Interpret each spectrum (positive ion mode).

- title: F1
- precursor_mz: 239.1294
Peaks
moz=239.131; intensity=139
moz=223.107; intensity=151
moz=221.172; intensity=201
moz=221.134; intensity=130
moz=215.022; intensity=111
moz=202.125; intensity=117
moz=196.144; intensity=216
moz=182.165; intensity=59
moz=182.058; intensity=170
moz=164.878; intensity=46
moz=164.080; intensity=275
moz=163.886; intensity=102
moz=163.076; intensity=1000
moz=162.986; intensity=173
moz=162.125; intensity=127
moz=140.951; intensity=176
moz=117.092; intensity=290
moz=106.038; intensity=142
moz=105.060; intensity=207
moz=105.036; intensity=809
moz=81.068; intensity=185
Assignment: Best ion formula, uncertain: C13H19O4+. A better scan would help confirm this. Some main peaks are unassigned, so the spectrum may be mixed. It comes off at 7.0 min.

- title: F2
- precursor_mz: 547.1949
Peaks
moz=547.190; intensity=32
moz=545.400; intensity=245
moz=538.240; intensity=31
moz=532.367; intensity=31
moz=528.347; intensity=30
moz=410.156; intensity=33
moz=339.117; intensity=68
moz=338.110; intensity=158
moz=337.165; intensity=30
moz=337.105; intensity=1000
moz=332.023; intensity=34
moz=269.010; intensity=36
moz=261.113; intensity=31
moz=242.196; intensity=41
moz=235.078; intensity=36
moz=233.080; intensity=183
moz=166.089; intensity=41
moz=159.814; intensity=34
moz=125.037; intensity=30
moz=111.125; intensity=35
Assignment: Best ion formula, uncertain: C29H32NaO9+. Confidence 0.50. It comes off at 7.1 min.
Peak formulas, by exact mass: 547.190 = C29H32NaO9+ precursor; 233.080 = C13H13O4+

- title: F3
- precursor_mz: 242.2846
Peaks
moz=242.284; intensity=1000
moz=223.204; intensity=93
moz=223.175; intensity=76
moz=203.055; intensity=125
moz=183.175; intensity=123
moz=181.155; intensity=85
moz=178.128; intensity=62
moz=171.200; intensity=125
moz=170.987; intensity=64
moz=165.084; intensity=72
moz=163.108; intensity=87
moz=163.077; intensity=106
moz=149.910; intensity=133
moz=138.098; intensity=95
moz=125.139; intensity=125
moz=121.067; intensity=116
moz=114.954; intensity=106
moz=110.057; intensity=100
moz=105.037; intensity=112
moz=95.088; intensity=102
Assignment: Best ion formula, uncertain: C16H36N+. Some main peaks are unassigned, so the spectrum may be mixed. It comes off at 7.1 min.

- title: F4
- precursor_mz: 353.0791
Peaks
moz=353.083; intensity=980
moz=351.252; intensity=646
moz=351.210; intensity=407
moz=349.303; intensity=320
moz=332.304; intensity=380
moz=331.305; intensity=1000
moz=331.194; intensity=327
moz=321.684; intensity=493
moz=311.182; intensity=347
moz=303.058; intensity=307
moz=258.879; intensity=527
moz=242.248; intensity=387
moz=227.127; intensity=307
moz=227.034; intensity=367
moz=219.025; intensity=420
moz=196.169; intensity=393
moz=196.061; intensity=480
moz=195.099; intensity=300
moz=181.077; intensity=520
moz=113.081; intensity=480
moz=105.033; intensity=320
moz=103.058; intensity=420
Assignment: Fragments with one fitting formula: 113.081 C4H9N4+. Formula: undetermined. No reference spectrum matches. It comes off at 7.1 min.

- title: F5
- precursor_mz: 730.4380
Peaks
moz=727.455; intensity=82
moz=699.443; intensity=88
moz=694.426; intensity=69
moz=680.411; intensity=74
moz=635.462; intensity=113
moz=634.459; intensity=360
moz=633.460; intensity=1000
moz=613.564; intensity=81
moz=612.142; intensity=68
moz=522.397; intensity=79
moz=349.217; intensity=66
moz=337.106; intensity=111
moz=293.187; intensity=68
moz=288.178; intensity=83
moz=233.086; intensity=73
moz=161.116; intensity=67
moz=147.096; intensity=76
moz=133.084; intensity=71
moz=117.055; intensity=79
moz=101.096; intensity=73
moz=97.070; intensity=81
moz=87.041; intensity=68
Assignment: Fragments with one fitting formula: 117.055 C5H9O3+, 101.096 C6H13O+. Formula: undetermined. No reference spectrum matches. It comes off at 7.2 min.

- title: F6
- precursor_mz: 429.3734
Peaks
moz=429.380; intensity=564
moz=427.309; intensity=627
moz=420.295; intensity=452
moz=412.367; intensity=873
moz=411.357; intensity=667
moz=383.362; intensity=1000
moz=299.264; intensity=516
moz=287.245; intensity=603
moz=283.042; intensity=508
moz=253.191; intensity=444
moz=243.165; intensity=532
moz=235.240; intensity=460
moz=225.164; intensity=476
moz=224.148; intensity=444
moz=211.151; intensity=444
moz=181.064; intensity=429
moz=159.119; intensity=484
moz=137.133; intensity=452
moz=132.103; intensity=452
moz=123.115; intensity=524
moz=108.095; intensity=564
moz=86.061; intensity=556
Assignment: Best ion formula, uncertain: C29H49O2+. Some main peaks are unassigned, so the spectrum may be mixed. It comes off at 7.3 min.

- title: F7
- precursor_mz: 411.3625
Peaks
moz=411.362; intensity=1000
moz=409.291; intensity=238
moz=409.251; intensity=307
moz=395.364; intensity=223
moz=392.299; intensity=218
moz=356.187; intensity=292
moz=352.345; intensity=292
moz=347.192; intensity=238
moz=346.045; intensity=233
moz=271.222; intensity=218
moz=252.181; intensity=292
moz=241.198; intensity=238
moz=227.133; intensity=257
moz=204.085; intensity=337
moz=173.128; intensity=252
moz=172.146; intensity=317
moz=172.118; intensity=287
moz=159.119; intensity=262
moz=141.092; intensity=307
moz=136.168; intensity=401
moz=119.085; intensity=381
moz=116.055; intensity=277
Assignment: Best ion formula, uncertain: C29H47O+. Another ion of the same compound would help confirm this. Some main peaks are unassigned, so the spectrum may be mixed. It comes off at 7.3 min.

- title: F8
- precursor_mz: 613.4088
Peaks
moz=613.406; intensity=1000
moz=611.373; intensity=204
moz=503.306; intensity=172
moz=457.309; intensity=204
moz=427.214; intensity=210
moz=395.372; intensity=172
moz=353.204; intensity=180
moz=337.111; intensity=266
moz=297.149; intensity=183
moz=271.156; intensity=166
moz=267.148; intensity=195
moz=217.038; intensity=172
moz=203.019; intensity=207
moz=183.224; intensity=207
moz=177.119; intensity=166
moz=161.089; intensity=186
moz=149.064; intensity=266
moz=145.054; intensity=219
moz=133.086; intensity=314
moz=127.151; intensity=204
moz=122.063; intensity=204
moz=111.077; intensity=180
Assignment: Best ion formula, uncertain: C35H58NaO7+. Another ion of the same compound would help confirm this. Some main peaks are unassigned, so the spectrum may be mixed. It comes off at 7.3 min.

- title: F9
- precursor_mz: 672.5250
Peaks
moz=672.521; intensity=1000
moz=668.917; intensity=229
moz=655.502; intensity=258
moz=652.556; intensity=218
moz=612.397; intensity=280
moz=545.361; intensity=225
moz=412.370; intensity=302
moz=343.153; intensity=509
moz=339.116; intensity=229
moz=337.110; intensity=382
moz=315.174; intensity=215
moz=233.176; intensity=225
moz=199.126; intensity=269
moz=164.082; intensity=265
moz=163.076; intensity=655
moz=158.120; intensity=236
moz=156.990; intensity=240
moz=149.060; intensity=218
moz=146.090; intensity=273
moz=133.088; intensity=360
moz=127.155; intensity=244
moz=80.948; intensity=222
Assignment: Best ion formula, uncertain: C34H74NO11+. A better scan would help confirm this. It comes off at 7.3 min.

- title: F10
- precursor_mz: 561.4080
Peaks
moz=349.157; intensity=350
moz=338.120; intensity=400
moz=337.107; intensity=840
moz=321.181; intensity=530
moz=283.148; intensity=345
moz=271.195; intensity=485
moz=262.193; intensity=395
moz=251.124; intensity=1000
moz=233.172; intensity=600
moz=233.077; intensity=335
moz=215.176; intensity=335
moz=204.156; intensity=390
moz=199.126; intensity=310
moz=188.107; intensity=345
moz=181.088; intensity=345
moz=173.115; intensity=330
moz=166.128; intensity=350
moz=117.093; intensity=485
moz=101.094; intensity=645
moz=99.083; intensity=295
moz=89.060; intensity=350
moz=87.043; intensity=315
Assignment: Fragments with one fitting formula: 89.060 C4H9O2+, 87.043 C4H7O2+. Possible markers: 89.060 (polyethylene glycol unit). Formula: undetermined. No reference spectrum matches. It comes off at 7.4 min.

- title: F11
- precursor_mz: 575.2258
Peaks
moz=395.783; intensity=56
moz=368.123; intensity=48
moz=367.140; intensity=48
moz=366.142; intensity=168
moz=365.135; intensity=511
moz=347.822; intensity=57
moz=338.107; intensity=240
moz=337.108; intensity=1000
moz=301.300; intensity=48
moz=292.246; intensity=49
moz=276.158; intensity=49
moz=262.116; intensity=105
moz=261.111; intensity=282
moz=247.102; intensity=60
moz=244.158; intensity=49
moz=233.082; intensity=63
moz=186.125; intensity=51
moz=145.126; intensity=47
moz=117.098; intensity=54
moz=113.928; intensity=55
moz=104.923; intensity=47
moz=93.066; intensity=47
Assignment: Likely formula C31H36O9 ([M+Na]+, ion C31H36NaO9+). Confidence 0.75. It comes off at 7.4 min.
Peak formulas, by exact mass: 366.142 = C20H23NaO5+•; 337.108 = C20H17O5+; 261.111 = C15H17O4+

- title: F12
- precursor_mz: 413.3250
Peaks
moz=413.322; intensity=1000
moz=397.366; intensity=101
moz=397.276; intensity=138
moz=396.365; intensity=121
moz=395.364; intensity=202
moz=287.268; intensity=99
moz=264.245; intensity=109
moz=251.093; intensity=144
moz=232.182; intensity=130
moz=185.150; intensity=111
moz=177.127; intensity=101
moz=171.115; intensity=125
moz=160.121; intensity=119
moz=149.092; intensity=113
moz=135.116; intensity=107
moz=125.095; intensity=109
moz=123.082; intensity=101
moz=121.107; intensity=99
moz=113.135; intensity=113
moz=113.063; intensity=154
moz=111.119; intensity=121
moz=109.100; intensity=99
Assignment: Best ion formula, uncertain: C22H46NaO5+. Another ion of the same compound would help confirm this. It comes off at 7.4 min.

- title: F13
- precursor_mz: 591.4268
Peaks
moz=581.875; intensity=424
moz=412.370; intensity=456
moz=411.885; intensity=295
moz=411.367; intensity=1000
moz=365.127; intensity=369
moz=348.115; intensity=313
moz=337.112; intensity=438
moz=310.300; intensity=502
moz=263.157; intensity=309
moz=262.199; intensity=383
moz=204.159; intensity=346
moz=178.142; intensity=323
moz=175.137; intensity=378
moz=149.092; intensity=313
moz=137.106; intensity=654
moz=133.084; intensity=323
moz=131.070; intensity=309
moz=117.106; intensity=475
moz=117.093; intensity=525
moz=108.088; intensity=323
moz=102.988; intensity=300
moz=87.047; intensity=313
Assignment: Best ion formula, uncertain: C35H59O7+. A better scan would help confirm this. Some main peaks are unassigned, so the spectrum may be mixed. It comes off at 7.6 min.

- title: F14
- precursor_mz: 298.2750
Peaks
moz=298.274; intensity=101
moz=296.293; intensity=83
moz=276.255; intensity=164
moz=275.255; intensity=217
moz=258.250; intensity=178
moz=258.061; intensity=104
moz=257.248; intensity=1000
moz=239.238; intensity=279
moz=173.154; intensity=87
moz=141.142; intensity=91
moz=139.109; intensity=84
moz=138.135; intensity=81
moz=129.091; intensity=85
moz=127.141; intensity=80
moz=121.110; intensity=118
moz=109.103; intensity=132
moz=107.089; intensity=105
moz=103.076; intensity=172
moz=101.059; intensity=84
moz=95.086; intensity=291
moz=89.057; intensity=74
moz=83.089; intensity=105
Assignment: Best ion formula, uncertain: C18H36NO2+. It comes off at 7.7 min.

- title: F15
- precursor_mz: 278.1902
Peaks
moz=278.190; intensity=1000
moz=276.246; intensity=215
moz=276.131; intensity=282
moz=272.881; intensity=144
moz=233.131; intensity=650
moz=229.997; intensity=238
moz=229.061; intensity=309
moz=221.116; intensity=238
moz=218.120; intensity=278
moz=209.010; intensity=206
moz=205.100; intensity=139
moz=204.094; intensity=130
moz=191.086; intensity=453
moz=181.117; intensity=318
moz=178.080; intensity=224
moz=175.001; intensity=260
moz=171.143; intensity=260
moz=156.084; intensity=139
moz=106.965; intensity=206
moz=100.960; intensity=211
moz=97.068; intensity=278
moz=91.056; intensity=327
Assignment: Best ion formula, uncertain: C20H24N+. Some main peaks are unassigned, so the spectrum may be mixed. It comes off at 7.7 min.

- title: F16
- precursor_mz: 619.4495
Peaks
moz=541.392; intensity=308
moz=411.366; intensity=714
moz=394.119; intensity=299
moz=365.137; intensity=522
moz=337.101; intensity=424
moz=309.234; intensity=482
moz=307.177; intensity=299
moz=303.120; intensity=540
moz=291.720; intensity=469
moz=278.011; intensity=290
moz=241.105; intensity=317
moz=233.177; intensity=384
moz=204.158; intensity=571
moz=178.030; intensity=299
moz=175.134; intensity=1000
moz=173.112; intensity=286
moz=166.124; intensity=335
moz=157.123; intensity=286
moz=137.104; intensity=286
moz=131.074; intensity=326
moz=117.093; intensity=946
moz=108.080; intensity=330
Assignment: Fragments with one fitting formula: 108.080 C7H10N+. Formula: undetermined. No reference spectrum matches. It comes off at 7.8 min.

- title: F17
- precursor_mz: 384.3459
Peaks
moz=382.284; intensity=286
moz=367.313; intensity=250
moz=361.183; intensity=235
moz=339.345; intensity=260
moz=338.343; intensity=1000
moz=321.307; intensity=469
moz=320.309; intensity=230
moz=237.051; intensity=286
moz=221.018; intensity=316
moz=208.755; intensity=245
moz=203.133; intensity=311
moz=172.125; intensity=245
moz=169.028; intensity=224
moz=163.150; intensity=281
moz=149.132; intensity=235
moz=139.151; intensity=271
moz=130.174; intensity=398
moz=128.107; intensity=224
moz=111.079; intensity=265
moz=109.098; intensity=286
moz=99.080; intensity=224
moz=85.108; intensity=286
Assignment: Best ion formula, uncertain: C23H46NO3+. A better scan would help confirm this. Some main peaks are unassigned, so the spectrum may be mixed. It comes off at 7.8 min.

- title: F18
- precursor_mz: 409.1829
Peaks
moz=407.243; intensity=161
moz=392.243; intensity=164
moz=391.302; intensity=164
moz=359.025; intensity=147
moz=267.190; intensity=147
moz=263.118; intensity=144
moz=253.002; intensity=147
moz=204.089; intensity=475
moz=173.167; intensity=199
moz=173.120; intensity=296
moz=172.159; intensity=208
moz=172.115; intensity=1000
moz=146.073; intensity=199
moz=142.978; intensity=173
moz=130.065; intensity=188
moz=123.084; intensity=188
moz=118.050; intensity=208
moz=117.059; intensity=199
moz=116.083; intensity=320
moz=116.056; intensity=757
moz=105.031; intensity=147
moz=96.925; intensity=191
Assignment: Fragments with one fitting formula: 130.065 C9H8N+, 118.050 C4H8NO3+. Possible markers: 130.065 (indole methylene). Formula: undetermined. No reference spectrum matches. It comes off at 8.2 min.

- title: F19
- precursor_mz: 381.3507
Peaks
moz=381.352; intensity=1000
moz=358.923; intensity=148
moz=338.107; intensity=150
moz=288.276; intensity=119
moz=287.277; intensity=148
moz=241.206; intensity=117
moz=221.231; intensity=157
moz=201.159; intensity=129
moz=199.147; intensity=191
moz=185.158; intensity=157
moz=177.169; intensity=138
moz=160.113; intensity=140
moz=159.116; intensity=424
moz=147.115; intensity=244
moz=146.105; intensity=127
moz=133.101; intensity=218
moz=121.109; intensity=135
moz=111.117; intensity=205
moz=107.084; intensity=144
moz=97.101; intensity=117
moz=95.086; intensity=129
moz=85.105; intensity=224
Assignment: Best ion formula, uncertain: C28H45+. A better scan would help confirm this. Some main peaks are unassigned, so the spectrum may be mixed. It comes off at 8.2 min.

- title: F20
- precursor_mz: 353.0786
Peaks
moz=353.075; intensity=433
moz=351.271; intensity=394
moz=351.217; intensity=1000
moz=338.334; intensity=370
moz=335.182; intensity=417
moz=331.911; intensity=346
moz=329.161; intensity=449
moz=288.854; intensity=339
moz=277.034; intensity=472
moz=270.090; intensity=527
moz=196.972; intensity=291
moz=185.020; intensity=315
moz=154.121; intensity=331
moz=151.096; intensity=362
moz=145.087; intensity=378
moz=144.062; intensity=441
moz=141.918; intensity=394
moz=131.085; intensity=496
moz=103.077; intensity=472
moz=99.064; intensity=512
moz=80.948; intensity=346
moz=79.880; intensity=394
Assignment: Best ion formula, uncertain: C18H18KO5+. Another ion of the same compound would help confirm this. It comes off at 8.5 min.

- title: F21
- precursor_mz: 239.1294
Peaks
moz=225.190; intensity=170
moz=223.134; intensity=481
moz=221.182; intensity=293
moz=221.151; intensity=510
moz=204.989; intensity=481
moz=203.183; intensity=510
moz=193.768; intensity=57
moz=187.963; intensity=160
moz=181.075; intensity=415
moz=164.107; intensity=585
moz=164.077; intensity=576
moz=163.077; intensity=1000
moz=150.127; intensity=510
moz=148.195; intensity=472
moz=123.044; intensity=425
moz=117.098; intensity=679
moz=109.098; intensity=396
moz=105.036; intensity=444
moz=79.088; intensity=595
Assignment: Composition C13H19O4+; not identified further. A better scan would help confirm this. Some main peaks are unassigned, so the spectrum may be mixed. It comes off at 8.9 min.

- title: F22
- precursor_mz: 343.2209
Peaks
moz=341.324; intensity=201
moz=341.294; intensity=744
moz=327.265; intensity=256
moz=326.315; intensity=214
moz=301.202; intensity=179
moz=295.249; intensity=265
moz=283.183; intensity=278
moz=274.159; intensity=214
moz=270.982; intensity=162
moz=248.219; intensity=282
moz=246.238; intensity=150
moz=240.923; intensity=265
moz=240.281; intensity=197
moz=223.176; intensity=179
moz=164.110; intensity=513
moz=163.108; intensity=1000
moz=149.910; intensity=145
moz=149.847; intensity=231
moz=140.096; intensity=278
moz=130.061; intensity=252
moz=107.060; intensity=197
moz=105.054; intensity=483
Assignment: Fragments with one fitting formula: 107.060 C6H7N2+, 105.054 C4H9O3+. Formula: undetermined. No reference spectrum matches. It comes off at 9.6 min.

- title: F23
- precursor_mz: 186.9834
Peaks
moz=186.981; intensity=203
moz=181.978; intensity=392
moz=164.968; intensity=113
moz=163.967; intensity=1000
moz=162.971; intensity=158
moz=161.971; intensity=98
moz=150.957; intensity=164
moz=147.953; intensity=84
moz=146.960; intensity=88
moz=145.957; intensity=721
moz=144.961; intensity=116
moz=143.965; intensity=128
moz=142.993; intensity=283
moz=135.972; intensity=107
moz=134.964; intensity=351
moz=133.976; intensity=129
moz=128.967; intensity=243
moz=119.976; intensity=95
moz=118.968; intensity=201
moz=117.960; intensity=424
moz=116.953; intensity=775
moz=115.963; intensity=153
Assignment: Reads as inorganic or metal-containing ion. Confidence 0.80. It comes off at 10.0 min.

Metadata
Sample origin: Homo sapiens
Acquired on: maXis
Preparation in this study: Swab samples analyzed by LC-MS on a C18 column in positive mode, maXis instrument.
Sample metadata: material: skin swab, hand; method: C18 column, positive mode, maXis
Title: Surferbiome London
Tags: surferbiome, american gut
